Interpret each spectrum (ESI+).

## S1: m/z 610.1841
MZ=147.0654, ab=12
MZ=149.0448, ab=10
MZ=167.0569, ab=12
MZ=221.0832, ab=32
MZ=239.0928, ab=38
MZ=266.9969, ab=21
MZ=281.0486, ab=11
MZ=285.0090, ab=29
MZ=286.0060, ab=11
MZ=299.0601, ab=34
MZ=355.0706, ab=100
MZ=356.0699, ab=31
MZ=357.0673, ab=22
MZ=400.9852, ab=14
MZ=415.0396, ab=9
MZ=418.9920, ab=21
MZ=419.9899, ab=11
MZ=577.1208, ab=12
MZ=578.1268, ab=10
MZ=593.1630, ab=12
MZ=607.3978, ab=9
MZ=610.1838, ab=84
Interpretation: Low-mass fragments fit 149.0448 C6H5N4O+, 147.0654 C7H7N4+. No formula scored well. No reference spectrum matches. It comes off at 790 s.

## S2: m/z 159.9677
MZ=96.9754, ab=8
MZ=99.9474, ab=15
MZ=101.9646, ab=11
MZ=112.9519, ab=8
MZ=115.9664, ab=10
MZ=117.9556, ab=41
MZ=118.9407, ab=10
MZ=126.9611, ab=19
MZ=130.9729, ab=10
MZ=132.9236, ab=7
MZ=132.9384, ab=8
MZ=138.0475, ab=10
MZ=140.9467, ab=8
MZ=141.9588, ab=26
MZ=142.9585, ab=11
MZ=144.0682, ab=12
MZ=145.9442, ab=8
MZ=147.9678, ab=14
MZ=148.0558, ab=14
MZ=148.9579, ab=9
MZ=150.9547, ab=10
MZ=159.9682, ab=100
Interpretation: Reads as inorganic or metal-containing ion. It comes off at 804 s.

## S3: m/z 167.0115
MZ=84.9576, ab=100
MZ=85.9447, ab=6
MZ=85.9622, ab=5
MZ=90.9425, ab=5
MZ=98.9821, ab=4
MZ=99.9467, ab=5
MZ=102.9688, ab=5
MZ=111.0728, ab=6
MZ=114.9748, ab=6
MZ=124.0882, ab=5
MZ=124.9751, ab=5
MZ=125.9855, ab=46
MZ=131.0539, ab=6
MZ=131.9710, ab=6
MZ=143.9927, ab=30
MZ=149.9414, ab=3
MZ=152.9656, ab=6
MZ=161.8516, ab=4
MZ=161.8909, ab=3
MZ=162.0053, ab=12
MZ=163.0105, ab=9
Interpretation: Reads as inorganic or metal-containing ion. It comes off at 810 s.

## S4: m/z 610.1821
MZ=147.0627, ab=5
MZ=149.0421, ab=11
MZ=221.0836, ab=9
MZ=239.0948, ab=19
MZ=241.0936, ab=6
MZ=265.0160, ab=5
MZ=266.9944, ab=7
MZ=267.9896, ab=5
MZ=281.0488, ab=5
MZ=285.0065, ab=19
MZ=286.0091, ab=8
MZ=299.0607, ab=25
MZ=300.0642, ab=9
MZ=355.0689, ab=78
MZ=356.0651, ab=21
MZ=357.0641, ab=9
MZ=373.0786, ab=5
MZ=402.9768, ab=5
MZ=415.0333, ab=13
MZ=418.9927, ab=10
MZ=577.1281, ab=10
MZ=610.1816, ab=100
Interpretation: Reads as siloxane background ion. It comes off at 822 s.

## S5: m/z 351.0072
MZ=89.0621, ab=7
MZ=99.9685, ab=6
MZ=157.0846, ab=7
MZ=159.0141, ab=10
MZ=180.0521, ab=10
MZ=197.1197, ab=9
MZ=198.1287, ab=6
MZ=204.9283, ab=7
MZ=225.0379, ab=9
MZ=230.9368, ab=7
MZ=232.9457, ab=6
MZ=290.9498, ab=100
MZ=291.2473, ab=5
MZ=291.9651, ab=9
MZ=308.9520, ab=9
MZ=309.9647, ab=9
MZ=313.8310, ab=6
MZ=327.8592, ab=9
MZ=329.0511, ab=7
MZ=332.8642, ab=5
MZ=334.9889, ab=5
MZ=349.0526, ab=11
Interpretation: Reads as inorganic or metal-containing ion. This scan alone may not settle the call. It comes off at 832 s.

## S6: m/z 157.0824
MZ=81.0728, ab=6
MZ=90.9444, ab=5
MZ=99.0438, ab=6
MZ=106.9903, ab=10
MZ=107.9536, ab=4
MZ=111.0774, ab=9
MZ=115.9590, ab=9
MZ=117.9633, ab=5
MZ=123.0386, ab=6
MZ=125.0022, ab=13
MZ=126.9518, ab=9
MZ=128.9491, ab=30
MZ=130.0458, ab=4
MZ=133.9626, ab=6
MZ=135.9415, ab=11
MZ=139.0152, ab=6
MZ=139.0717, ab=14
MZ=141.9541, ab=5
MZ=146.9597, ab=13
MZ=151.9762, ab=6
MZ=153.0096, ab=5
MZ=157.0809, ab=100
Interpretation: Ion formula probably C6H14NaO3+. The call may need more than this one scan. It comes off at 835 s.

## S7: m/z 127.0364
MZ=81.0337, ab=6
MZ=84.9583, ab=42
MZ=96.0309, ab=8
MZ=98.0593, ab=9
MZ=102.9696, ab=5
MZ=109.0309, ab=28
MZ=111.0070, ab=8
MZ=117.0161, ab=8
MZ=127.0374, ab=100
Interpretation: Low-mass fragments fit 111.0070 C5H3O3+. No formula scored well. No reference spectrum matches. It comes off at 859 s.

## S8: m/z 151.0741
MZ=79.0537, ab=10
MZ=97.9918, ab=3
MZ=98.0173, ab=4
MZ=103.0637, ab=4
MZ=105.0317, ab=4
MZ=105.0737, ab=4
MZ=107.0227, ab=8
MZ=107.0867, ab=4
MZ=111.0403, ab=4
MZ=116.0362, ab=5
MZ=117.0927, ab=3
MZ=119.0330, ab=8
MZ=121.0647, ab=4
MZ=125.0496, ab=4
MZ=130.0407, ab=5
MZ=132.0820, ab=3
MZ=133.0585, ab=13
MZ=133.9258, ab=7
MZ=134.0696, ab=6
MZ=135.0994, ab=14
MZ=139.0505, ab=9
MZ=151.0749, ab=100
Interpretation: Neutral losses: H2O + NH3 to 116.0362, C2H6O to 105.0317. Low-mass fragments fit 134.0696 C7H8N3+, 79.0537 C6H7+. No formula scored well. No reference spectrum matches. It comes off at 864 s.

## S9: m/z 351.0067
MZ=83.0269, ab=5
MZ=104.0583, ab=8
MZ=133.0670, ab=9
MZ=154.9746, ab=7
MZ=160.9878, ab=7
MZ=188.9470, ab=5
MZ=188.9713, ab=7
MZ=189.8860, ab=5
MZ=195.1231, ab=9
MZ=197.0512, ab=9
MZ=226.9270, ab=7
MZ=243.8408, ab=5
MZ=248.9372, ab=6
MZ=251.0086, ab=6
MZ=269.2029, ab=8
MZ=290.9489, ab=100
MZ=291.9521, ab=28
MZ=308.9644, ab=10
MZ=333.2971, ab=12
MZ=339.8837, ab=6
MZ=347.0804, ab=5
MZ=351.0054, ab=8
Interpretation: Reads as inorganic or metal-containing ion. This scan alone may not settle the call. It comes off at 865 s.

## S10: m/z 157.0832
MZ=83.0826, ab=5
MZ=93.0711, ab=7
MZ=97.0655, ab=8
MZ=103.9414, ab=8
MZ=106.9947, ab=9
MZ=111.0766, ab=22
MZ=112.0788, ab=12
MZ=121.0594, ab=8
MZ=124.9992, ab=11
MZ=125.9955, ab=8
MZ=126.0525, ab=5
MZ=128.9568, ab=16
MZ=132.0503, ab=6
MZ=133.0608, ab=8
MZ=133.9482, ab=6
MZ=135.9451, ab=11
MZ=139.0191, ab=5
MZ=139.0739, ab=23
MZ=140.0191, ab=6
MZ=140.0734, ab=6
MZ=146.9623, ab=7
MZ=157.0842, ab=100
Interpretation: Neutral losses: CH2O2 to 111.0766, C2H2O3 to 83.0826. No formula scored well. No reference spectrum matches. It comes off at 876 s.

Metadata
Species named by the depositors: Sediment community
Instrument: maXis
Study design: Standards and controls accompanying a study of the metabolome of Belizean sediment. The runs include pure compound standards, a resin blank and sediment extracts made with different solvents.
Extract: ethyl acetate
Method: maXis
Material: sediment extract
Title: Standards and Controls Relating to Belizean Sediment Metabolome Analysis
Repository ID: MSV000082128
